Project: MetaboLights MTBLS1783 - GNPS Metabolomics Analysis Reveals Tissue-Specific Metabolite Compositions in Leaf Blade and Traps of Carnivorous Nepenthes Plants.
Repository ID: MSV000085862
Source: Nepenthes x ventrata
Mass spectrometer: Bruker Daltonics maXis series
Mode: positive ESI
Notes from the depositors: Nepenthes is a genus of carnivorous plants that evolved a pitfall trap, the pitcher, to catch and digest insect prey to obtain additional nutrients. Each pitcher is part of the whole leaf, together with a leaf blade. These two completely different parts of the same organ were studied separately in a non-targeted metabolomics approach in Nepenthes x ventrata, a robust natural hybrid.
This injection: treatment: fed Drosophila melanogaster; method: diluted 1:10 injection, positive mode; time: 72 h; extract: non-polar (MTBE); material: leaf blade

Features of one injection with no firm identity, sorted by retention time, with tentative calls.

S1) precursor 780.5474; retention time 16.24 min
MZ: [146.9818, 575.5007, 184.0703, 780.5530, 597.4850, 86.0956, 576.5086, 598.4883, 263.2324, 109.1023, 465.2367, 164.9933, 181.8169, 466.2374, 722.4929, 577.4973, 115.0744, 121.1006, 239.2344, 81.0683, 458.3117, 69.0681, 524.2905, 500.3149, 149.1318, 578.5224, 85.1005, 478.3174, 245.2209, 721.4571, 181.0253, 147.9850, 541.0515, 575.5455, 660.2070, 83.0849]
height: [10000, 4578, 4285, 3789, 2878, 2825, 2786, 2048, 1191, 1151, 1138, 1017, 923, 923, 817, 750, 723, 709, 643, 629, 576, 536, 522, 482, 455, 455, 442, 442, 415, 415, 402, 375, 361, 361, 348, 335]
ion: ["C2H5NaO4P+", null, null, "C42H80NNaO8P+ precursor", null, "C5H12N+", null, "C33H70NNaO4P+", "C16H32NaO+", null, "C23H39NaO6P+", null, null, null, null, null, "C6H11O2+", "C9H13+", null, null, null, null, null, null, "C11H17+", null, "C6H13+", null, null, null, null, null, null, null, null, null]
Annotation: A weak lead: PC 34:2, C42H80NO8P, [M+Na]+.

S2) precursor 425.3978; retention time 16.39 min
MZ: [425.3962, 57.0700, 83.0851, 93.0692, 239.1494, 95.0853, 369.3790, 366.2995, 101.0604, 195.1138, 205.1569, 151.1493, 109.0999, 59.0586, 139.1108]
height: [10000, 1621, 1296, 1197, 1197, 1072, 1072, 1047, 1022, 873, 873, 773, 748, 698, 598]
ion: ["C27H53O3+ precursor", "C4H9+", "C6H11+", "C7H9+", null, "C7H11+", null, null, "C5H9O2+", null, "C14H21O+", null, "C8H13+", null, "C9H15O+"]
Annotation: Ion formula probably C27H53O3+. This scan alone may not settle the call.

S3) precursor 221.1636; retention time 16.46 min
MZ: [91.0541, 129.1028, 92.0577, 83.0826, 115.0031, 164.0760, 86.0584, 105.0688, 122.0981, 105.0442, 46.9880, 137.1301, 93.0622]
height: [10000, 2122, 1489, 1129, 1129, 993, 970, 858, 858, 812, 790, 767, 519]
ion: ["C7H7+", "C6H13N2O+", null, null, null, null, null, "C8H9+", null, "C6H5N2+", null, null, null]
Annotation: Ion formula C13H21N2O+; adduct and structure open. This scan alone may not settle the call.

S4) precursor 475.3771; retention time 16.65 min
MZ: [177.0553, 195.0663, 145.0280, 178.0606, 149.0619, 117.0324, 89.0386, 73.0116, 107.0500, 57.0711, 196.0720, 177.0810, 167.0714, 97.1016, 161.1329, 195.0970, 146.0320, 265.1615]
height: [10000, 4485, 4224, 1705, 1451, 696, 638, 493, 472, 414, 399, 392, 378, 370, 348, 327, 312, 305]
ion: ["C10H9O3+", null, "C9H5O2+", null, null, "C8H5O+", "C7H5+", null, "C7H7O+", null, null, null, null, null, null, null, null, null]
Annotation: Tentatively icosyl (E)-3-(4-hydroxy-3-methoxyphenyl)prop-2-enoate, CCCCCCCCCCCCCCCCCCCCOC(=O)C=Cc1ccc(O)c(OC)c1 or a related isomer (C30H50O4, [M+H]+). Likely class: Cinnamic acids and derivatives.
Chance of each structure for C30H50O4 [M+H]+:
- 63% icosyl (E)-3-(4-hydroxy-3-methoxyphenyl)prop-2-enoate, CCCCCCCCCCCCCCCCCCCCOC(=O)C=Cc1ccc(O)c(OC)c1
- 37% not listed

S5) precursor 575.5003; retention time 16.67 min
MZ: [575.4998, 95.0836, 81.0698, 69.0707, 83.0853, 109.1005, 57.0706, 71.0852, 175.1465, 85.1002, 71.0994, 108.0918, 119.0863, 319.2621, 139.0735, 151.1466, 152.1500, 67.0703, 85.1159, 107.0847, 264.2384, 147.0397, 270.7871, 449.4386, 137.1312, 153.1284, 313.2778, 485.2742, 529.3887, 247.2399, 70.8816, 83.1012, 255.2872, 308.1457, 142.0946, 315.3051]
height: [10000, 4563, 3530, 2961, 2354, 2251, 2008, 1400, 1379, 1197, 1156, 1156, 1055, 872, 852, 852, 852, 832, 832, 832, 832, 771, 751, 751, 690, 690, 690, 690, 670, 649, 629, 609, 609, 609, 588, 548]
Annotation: Ion formula probably C37H67O4+.

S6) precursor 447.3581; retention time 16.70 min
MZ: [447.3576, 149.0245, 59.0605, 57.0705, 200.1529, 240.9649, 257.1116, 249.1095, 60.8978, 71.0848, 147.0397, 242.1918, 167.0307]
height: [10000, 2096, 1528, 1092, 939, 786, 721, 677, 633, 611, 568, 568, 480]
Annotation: Ion formula C30H48NaO+; adduct and structure open. Another ion of the same compound would help confirm this.

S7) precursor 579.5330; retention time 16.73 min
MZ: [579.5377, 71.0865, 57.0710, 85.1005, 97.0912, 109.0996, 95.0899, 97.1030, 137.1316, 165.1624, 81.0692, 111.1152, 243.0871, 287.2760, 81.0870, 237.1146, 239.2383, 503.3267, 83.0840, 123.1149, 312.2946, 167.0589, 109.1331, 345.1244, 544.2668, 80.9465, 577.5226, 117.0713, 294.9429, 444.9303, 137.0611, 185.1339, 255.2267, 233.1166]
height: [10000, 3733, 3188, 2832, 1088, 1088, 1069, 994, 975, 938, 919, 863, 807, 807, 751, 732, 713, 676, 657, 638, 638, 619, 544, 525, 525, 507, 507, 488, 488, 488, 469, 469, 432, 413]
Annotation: Ion formula probably C37H71O4+. This scan alone may not settle the call.

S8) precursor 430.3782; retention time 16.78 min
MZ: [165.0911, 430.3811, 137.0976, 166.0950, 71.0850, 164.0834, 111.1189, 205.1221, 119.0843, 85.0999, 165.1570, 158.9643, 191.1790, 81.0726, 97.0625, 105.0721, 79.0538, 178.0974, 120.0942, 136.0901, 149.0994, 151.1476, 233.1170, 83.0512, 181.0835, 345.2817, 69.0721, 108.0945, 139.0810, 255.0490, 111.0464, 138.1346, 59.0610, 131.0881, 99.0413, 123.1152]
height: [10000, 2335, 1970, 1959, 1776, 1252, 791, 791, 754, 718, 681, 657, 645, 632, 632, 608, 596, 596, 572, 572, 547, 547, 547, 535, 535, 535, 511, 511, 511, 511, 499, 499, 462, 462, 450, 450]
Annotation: Fragments with one fitting formula: 151.1476 C11H19+, 85.0999 C6H13+, 79.0538 C6H7+, 71.0850 C5H11+.

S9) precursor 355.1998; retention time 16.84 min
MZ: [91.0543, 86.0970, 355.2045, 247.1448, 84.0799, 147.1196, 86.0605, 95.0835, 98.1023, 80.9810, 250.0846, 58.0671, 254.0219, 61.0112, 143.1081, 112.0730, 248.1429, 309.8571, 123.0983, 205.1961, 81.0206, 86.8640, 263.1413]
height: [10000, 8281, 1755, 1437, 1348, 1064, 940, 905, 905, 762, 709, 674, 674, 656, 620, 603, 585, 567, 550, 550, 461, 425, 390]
ion: ["C7H7+", "C5H12N+", "C21H27N2O3+ precursor", "C14H19N2O2+", "C5H10N+", null, "C4H8NO+", null, null, null, null, null, null, null, null, null, "C18H18N+", null, null, null, null, null, null]
Annotation: Ion formula C21H27N2O3+; adduct and structure open. This scan alone may not settle the call.

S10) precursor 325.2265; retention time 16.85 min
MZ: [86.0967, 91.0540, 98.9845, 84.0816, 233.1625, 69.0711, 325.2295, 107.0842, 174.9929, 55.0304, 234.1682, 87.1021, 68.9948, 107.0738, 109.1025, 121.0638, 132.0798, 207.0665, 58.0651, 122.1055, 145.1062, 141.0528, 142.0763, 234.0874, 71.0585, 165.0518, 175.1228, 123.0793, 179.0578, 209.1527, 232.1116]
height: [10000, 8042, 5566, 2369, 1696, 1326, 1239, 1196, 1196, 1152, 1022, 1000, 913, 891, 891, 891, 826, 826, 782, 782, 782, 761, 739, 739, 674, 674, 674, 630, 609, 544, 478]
ion: ["C5H12N+", "C7H7+ benzyl/tropylium", null, "C5H10N+", null, null, "C21H29N2O+ precursor", "C8H11+ (piece *c1c(C)cccc1C)", null, null, null, null, null, null, null, "C8H9O+", "C9H10N+", null, "C3H8N+", null, null, null, null, null, null, null, "C11H15N2+", "C8H11O+", null, null, null]
Annotation: [M]+ of C21H29N2O, probably Denatonium, CC[N+](CC)(CC(=O)Nc1c(C)cccc1C)Cc1ccccc1. Likely class: Carboxylic acids and derivatives.
Chance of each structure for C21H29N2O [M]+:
- 85% Denatonium, CC[N+](CC)(CC(=O)Nc1c(C)cccc1C)Cc1ccccc1
- 15% not listed

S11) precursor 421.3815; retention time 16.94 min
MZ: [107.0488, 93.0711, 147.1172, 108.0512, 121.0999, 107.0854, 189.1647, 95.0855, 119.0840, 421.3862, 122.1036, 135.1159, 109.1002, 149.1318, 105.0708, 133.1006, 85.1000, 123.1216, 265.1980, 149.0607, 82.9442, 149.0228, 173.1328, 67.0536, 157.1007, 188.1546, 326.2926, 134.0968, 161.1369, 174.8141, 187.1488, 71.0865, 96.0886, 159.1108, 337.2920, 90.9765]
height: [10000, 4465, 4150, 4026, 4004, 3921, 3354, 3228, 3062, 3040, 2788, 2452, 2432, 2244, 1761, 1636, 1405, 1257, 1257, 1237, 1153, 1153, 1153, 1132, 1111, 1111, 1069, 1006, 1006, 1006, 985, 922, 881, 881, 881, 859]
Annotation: Ion formula probably C31H49+. Another ion of the same compound would help confirm this.

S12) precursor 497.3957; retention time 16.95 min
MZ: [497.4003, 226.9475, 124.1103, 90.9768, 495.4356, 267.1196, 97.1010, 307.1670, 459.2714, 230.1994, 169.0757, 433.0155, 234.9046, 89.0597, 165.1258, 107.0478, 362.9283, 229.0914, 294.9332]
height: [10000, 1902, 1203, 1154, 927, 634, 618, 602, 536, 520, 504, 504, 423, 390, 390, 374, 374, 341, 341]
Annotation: Fragments with one fitting formula: 97.1010 C7H13+, 89.0597 C4H9O2+.

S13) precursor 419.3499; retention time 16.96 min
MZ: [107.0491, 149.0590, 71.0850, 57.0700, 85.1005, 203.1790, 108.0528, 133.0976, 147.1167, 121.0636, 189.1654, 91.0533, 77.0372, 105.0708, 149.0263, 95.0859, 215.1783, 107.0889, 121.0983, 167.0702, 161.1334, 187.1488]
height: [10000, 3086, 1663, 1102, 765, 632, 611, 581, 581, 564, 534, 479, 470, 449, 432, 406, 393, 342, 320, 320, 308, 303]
ion: ["C7H7O+", "C9H9O2+", "C5H11+", "C4H9+", "C6H13+", "C15H23+", null, null, "C11H15+", "C8H9O+", null, "C7H7+", null, "C8H9+", null, "C7H11+", null, null, null, null, null, null]
Annotation: Ion C27H47O3+, likely [M+H]+ of C27H46O3; structure open. Likely class: Fatty Acyls.
Chance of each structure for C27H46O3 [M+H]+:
- 29% octadecyl 3-(4-hydroxyphenyl)propanoate, CCCCCCCCCCCCCCCCCCOC(=O)CCc1ccc(O)cc1
- 71% not listed

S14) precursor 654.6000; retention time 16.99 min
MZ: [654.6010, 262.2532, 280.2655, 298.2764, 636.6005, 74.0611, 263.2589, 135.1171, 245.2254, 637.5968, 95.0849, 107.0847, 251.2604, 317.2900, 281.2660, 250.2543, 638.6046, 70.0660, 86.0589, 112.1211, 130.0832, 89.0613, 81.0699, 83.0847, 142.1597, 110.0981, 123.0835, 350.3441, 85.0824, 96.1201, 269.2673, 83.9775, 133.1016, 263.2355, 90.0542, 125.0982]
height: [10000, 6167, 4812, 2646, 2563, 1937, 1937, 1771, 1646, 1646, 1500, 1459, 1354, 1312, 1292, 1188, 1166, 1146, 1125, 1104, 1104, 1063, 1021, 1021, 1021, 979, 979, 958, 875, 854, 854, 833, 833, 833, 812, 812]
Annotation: A weak lead: Cer 40:1;O4, C40H79NO5, [M+H]+.

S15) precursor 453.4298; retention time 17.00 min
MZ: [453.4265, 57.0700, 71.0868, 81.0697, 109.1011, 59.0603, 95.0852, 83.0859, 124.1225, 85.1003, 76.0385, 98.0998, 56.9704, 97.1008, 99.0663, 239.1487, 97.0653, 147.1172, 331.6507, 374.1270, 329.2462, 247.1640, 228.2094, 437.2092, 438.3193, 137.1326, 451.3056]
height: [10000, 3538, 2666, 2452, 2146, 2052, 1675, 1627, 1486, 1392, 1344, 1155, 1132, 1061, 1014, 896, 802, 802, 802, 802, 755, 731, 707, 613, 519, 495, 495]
ion: ["C29H57O3+ precursor", "C4H9+", null, "C6H9+", "C8H13+", null, "C7H11+", "C6H11+", null, "C6H13+", null, null, null, "C7H13+", null, null, "C6H9O+", "C11H15+", null, null, null, null, null, null, null, "C10H17+", null]
Annotation: Ion formula probably C29H57O3+.

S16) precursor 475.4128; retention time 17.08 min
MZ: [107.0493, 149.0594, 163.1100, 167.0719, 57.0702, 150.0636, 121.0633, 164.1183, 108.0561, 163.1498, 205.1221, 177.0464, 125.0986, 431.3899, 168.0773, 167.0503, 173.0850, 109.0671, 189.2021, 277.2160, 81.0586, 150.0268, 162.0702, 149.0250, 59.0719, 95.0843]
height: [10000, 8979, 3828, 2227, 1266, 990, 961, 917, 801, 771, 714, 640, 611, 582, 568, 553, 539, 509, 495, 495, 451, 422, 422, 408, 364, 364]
ion: ["C7H7O+", "C9H9O2+", null, null, "C4H9+", null, null, null, null, null, "C13H17O2+", null, null, "C29H51O2+", null, null, null, null, null, "C18H29O2+", null, null, null, null, null, null]
Annotation: Tentatively octadecyl 3-(3-tert-butyl-4-hydroxyphenyl)propanoate, CCCCCCCCCCCCCCCCCCOC(=O)CCc1ccc(O)c(C(C)(C)C)c1 or a related isomer (C31H54O3, [M+H]+). Likely class: Fatty Acyls.
Chance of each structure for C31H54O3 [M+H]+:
- 40% octadecyl 3-(3-tert-butyl-4-hydroxyphenyl)propanoate, CCCCCCCCCCCCCCCCCCOC(=O)CCc1ccc(O)c(C(C)(C)C)c1
- 4% tetradecyl 3-(3,5-ditert-butyl-4-hydroxyphenyl)propanoate, CCCCCCCCCCCCCCOC(=O)CCc1cc(C(C)(C)C)c(O)c(C(C)(C)C)c1
- 56% not listed
